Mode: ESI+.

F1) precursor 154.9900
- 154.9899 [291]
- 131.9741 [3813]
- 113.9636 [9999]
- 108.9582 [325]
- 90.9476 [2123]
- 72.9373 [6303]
Reads as inorganic or metal-containing ion. (p = 0.80). RT = 540 s

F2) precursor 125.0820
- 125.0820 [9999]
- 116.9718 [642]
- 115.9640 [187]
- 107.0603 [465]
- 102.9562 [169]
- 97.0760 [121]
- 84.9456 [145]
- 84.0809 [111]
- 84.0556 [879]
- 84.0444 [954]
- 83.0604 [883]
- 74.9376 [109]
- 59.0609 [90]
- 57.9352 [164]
Tentative composition C5H9N4+. RT = 540 s

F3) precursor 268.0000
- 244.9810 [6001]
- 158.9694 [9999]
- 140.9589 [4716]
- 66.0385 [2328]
Reads as inorganic or metal-containing ion. (p = 0.65). RT = 540 s

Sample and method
Source: Rattus
MS platform: Q Exactive
Preparation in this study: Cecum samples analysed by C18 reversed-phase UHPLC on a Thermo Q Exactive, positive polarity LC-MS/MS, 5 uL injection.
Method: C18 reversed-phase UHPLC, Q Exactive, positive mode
Material: cecum
Data set: SEED - Rat Cecum
